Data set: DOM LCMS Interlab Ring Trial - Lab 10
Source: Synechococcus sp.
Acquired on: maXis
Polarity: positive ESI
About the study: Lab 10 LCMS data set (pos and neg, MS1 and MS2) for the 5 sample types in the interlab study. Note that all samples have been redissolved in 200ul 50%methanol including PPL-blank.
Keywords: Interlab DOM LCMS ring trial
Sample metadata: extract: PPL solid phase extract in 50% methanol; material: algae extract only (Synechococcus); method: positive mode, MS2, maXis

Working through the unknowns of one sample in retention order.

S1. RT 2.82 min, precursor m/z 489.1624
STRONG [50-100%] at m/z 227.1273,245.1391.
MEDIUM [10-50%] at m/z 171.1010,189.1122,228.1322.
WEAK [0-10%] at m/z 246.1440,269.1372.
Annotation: Best ion formula, uncertain: C18H33O13S+. This ion alone may not settle the call. Estimated probability 0.85.

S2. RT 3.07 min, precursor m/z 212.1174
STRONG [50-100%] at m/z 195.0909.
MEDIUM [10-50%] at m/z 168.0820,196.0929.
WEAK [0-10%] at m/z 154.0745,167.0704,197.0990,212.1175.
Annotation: Mass differences fit NH3 to 195.0909. Ion C13H14N3+, likely [M+H]+ of C13H13N3; structure open. This scan alone may not settle the call. Estimated probability 0.77.
Candidates for C13H13N3 [M+H]+, with the chance of each: 1,1-diphenylguanidine, N=C(N)N(c1ccccc1)c1ccccc1: 9% | Trp-P-1, Cc1c(N)nc(C)c2c1[nH]c1ccccc12: 3% | none of these: 88%

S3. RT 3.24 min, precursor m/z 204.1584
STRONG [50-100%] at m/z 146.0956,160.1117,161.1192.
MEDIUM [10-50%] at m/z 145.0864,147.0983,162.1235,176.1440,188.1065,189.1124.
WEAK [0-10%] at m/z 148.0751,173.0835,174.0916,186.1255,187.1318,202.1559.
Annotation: Formula: undetermined. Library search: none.

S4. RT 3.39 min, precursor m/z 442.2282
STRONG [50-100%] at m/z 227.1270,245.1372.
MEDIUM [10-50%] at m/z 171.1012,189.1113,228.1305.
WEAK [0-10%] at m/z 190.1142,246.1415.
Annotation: Fragments: 245.1372 C12H21O5+, 227.1270 C12H19O4+, 189.1113 C9H17O4+. A weak lead: MGMG 9:1;O2, C18H32O11, [M+NH4]+. Estimated probability 0.76.

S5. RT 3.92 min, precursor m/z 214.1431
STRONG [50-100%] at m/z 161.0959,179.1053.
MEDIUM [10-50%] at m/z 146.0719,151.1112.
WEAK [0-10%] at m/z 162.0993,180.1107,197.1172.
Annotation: Mass differences fit H2O + NH3 to 179.1053. Ion C11H20NO3+, likely [M+NH4]+ of C11H16O3; structure open. Estimated probability 0.75.
Candidates for C11H16O3 [M+NH4]+, with the chance of each: Loliolide, CC1(C)CC(O)CC2(C)OC(=O)C=C12: 22% | none of these: 78%

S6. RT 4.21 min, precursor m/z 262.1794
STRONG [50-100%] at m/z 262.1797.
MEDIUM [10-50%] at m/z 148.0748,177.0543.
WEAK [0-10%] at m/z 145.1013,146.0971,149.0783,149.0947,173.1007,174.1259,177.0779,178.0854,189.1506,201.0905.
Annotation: Best ion formula, uncertain: C16H24NO2+. Estimated probability 0.54.

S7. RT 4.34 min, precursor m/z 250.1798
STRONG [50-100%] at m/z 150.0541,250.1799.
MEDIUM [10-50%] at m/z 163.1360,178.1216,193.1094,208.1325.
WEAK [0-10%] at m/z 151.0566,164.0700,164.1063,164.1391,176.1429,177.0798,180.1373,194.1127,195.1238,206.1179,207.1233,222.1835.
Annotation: Mass differences fit C3H6 to 208.1325. Ion C15H24NO2+, likely [M+H]+ of C15H23NO2; structure open. Estimated probability 0.80.

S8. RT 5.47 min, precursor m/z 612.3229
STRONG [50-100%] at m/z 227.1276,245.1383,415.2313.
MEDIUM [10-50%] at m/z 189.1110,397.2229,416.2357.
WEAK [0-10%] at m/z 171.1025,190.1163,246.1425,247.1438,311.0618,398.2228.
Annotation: Best ion formula, uncertain: C27H50NO14+. Estimated probability 0.51.

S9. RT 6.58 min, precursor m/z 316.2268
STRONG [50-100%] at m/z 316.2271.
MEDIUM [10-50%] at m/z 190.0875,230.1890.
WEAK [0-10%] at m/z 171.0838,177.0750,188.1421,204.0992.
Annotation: Best ion formula, uncertain: C20H30NO2+.

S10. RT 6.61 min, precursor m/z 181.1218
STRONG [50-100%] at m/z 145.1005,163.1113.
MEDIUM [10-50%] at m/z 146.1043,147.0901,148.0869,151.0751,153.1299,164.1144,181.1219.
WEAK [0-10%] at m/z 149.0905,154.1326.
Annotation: Mass differences fit H2O to 163.1113, 2 H2O to 145.1005. Best ion formula, uncertain: C11H17O2+. This ion alone may not settle the call. Estimated probability 0.87.

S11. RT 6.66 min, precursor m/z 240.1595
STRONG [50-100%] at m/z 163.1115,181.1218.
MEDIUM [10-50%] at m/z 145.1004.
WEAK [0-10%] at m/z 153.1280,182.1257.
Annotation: Assigned ions: 181.1218 C11H17O2+, 163.1115 C11H15O+. Ion C13H22NO3+, likely [M+NH4]+ of C13H18O3; structure open. Estimated probability 0.90.

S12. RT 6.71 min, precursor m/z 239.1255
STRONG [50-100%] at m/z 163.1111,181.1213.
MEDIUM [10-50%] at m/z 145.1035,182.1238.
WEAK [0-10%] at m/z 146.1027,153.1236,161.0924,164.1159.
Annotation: Fragments: 181.1213 C11H17O2+, 163.1111 C11H15O+, 161.0924 C9H14NaO+, 153.1236 C8H18NaO+. Best ion formula, uncertain: C11H20NaO4+. Estimated probability 0.72.

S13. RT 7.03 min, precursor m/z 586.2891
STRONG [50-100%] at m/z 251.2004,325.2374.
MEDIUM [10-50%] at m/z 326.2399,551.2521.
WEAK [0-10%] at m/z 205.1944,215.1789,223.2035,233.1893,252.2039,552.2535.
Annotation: Mass differences fit H2O + NH3 to 551.2521. Fragments: 325.2374 C19H33O4+, 251.2004 C16H27O2+. Best ion formula, uncertain: C25H48NO12S+. Estimated probability 0.53.

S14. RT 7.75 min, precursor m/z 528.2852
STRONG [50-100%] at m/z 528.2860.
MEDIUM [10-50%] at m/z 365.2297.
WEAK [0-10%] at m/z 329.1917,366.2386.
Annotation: Best ion formula, uncertain: C32H38N3O4+. Estimated probability 0.54.

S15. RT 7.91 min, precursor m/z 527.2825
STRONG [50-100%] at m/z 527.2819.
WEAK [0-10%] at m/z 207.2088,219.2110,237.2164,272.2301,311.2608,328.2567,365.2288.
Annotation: Mass differences fit C6H10O5 to 365.2288. Best ion formula, uncertain: C25H44NaO10+. This ion alone may not settle the call.

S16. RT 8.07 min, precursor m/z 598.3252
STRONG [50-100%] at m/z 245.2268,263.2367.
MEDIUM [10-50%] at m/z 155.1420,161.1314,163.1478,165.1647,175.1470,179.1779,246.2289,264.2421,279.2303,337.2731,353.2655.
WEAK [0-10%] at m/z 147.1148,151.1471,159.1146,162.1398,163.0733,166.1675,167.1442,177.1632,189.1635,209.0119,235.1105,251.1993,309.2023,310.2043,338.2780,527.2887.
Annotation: Low-mass fragments fit 163.1478 C12H19+, 161.1314 C12H17+, 151.1471 C11H19+. Formula: undetermined. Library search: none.
